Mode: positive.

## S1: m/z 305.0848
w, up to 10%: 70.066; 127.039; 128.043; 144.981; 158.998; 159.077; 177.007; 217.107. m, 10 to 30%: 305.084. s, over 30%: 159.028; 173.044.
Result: Likely formula C11H14N4O5 ([M+Na]+, ion C11H14N4NaO5+). Confidence 0.84. Retention time: 0.5 min.
Assigned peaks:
  305.084 precursor
  173.044 C6H6N4NaO+ (C5H8O4 lost)
  159.028 C5H4N4NaO+ (C6H10O4 lost)
  127.039 C6H7O3+ (C5H7N4NaO2 lost)
Possible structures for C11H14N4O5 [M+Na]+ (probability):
  1-Methylinosine, Cn1cnc2c(ncn2C2OC(CO)C(O)C2O)c1=O, p=7%
  6-O-methylinosine, COc1ncnc2c1ncn2C1OC(CO)C(O)C1O, p=3%
  other, p=90%

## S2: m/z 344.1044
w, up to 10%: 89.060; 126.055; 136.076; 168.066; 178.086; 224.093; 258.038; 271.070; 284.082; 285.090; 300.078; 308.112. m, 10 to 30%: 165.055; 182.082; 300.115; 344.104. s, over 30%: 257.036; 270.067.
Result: Tentative formulas, best first: C18H19NO4P+ (79% of fragment height). Top candidate: [M+H]+ of C18H18NO4P. If C18H19NO4P+: fragment formulas: 300.078 C16H15NO3P+, 257.036 C14H10O3P+, 136.076 C8H10NO+. Losses from the precursor: CO2 to 300.115. Retention time: 0.5 min.

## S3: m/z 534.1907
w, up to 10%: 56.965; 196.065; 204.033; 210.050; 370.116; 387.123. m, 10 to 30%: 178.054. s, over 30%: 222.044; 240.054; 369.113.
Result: Tentative formulas, best first: C25H32N3O8S+ (90% of fragment height). Retention time: 0.5 min.
